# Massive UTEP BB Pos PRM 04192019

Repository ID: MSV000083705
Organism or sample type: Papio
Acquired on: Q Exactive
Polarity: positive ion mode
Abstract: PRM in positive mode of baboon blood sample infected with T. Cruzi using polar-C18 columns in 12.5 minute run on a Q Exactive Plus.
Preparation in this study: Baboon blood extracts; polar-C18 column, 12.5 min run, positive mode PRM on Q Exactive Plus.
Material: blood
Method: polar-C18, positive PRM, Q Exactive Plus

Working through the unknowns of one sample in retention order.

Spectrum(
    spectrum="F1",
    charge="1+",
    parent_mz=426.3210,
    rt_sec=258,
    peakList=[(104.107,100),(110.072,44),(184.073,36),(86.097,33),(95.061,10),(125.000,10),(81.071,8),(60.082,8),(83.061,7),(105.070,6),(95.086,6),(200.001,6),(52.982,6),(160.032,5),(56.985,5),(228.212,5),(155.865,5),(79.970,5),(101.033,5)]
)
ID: Low-mass fragments fit 105.070 C8H9+, 104.107 C5H14NO+, 95.086 C7H11+, 95.061 C5H7N2+, 86.097 C5H12N+, 83.061 C4H7N2+, 81.071 C6H9+, 60.082 C3H10N+.

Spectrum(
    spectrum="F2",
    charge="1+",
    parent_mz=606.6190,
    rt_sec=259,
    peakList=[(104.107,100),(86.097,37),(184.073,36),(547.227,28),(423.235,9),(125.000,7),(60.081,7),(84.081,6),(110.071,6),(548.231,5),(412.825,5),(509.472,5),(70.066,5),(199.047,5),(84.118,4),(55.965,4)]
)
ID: Low-mass fragments fit 104.107 C5H14NO+, 86.097 C5H12N+, 84.081 C5H10N+, 60.081 C3H10N+.

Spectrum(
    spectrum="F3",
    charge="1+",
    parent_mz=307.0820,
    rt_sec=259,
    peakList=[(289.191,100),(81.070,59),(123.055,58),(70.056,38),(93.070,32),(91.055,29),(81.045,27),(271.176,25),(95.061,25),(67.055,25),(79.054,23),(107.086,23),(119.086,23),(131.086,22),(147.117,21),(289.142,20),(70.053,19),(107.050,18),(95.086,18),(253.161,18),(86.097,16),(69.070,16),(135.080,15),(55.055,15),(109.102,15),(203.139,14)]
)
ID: Tentative composition C16H11N4O3+. A better scan would help confirm this.

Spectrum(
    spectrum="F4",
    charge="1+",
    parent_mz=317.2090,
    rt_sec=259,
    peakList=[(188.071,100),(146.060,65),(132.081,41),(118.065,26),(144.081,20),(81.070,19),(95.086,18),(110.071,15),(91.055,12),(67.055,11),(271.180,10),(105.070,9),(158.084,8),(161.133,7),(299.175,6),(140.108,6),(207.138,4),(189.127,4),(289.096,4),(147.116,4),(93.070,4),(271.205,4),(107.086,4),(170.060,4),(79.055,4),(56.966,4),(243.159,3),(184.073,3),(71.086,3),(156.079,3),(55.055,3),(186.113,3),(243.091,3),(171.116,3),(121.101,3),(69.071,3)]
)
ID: Tentative composition C20H29O3+. A better scan would help confirm this. Much of the strong signal is not assigned to this ion.

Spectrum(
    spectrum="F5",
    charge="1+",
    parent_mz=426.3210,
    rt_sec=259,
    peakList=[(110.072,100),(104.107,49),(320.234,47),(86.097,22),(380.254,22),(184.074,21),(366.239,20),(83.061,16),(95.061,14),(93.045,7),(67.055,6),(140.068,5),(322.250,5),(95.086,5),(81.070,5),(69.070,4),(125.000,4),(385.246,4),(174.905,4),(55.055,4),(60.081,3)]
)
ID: Low-mass fragments fit 104.107 C5H14NO+, 95.061 C5H7N2+, 86.097 C5H12N+, 83.061 C4H7N2+, 67.055 C5H7+.

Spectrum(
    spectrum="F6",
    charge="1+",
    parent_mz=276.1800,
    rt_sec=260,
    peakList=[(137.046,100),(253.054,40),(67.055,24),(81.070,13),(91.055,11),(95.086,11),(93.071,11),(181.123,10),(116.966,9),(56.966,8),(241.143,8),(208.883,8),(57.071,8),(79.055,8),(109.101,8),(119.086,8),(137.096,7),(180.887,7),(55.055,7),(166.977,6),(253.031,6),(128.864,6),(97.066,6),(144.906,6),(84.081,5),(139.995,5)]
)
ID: Tentative composition C13H26NO5+. The call may need more than this one scan. (p = 0.71).
Peak formulas, by exact mass: 241.143 = C13H21O4+ loss of H2O + NH3 | 181.123 = C11H17O2+ loss of C2H9NO3 | 137.096 = C9H13O+ | 137.046 = C4H9O5+ | 119.086 = C9H11+ | 109.101 = C8H13+ | 97.066 = C6H9O+ | 95.086 = C7H11+ | 93.071 = C7H9+ | 91.055 = C7H7+ | 84.081 = C5H10N+ | 81.070 = C6H9+ | 79.055 = C6H7+ | 67.055 = C5H7+ | 57.071 = C4H9+ | 55.055 = C4H7+

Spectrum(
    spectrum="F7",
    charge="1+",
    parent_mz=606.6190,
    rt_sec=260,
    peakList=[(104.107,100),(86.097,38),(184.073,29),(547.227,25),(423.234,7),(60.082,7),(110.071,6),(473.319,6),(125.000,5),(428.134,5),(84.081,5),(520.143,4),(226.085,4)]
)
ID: Tentative formulas, best first: C40H80NO2+ 0.73. If C40H80NO2+: main product ions: 104.107 C5H14NO+, 86.097 C5H12N+, 84.081 C5H10N+, 60.082 C3H10N+.

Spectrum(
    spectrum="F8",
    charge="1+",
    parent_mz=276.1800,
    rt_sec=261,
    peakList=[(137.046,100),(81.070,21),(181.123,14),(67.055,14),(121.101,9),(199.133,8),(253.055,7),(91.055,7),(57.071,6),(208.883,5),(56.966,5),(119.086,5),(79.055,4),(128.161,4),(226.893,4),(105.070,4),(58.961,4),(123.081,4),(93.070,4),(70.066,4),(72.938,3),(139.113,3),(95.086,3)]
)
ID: Tentative composition C13H26NO5+. The call may need more than this one scan. (p = 0.54).
Peak formulas, by exact mass: 199.133 = C11H19O3+ loss of C2H7NO2 | 181.123 = C11H17O2+ loss of C2H9NO3 | 137.046 = C4H9O5+ | 123.081 = C8H11O+ | 121.101 = C9H13+ | 119.086 = C9H11+ | 105.070 = C8H9+ | 91.055 = C7H7+ | 81.070 = C6H9+ | 79.055 = C6H7+ | 67.055 = C5H7+ | 57.071 = C4H9+

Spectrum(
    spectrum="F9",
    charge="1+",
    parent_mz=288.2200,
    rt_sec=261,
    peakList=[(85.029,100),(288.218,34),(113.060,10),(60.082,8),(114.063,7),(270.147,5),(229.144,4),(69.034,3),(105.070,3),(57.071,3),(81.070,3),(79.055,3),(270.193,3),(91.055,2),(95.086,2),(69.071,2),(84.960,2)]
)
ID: Tentative composition C15H30NO4+. (p = 0.80).
Peak formulas, by exact mass: 288.218 = C15H30NO4+ (precursor) | 113.060 = C6H9O2+ | 85.029 = C4H5O2+ | 60.082 = C3H10N+

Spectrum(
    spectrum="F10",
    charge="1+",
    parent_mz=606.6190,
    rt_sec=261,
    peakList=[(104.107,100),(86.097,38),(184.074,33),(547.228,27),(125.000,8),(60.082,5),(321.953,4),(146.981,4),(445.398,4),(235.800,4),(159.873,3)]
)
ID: Low-mass fragments fit 104.107 C5H14NO+, 86.097 C5H12N+, 60.082 C3H10N+.

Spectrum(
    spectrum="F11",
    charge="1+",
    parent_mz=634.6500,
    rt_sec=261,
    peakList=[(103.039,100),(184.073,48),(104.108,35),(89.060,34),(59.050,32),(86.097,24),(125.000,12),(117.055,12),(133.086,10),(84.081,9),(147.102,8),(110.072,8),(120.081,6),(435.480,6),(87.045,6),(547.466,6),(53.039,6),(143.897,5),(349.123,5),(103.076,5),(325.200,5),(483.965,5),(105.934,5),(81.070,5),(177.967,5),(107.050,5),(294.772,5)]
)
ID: Low-mass fragments fit 120.081 C8H10N+, 117.055 C5H9O3+, 104.108 C5H14NO+, 103.039 C4H7O3+, 89.060 C4H9O2+, 87.045 C4H7O2+, 86.097 C5H12N+, 84.081 C5H10N+, 59.050 C3H7O+, 53.039 C4H5+.

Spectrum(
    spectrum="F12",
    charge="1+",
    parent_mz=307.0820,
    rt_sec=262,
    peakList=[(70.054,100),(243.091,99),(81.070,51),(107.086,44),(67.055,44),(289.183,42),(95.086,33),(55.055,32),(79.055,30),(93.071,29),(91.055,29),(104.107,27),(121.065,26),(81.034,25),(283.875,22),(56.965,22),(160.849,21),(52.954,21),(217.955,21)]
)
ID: Tentative composition C16H11N4O3+. A better scan would help confirm this.

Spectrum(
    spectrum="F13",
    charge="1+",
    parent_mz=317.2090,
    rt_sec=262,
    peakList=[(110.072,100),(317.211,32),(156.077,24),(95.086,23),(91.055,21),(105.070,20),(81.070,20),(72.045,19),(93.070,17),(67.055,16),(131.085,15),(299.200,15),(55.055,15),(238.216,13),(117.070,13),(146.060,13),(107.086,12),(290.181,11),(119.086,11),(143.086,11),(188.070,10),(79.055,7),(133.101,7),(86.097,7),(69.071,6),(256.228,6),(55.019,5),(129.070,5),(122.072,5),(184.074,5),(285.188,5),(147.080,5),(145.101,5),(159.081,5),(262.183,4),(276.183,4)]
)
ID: Tentative composition C20H29O3+. (p = 0.80).
Peak formulas, by exact mass: 317.211 = C20H29O3+ (precursor) | 299.200 = C20H27O2+ loss of H2O | 285.188 = C19H25O2+ loss of CH4O | 159.081 = C11H11O+ | 147.080 = C10H11O+ | 145.101 = C11H13+ | 143.086 = C11H11+ | 133.101 = C10H13+ | 131.085 = C10H11+ | 129.070 = C10H9+ | 119.086 = C9H11+ | 117.070 = C9H9+ | 107.086 = C8H11+ | 105.070 = C8H9+ | 95.086 = C7H11+ | 93.070 = C7H9+ | 91.055 = C7H7+ | 81.070 = C6H9+ | 79.055 = C6H7+ | 69.071 = C5H9+ | 67.055 = C5H7+ | 55.055 = C4H7+ | 55.019 = C3H3O+

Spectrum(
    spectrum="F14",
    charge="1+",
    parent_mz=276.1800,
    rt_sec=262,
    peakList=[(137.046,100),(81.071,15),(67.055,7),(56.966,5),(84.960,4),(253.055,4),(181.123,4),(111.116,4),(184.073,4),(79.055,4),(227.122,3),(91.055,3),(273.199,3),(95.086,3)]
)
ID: Low-mass fragments fit 81.071 C6H9+, 67.055 C5H7+.

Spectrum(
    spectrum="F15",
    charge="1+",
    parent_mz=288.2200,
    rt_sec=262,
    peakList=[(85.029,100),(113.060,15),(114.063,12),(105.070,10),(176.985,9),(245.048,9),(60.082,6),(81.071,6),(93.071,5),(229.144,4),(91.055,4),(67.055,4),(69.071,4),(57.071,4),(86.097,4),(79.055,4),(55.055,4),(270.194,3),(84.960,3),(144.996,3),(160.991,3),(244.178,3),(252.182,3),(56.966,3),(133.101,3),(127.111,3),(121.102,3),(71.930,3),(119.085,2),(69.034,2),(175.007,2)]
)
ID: Tentative composition C15H30NO4+. (p = 0.80).
Peak formulas, by exact mass: 229.144 = C12H21O4+ loss of C3H9N | 113.060 = C6H9O2+ | 105.070 = C8H9+ | 93.071 = C7H9+ | 91.055 = C7H7+ | 85.029 = C4H5O2+ | 81.071 = C6H9+ | 67.055 = C5H7+ | 60.082 = C3H10N+

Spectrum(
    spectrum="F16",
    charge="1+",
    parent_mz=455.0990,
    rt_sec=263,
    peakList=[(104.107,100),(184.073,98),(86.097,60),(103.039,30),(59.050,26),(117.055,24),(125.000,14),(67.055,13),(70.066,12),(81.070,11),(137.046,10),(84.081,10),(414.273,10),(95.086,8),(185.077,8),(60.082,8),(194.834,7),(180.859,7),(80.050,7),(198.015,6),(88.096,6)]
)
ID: Low-mass fragments fit 117.055 C5H9O3+, 104.107 C5H14NO+, 103.039 C4H7O3+, 95.086 C7H11+, 86.097 C5H12N+, 84.081 C5H10N+, 81.070 C6H9+, 80.050 C5H6N+, 70.066 C4H8N+, 67.055 C5H7+, 60.082 C3H10N+, 59.050 C3H7O+.
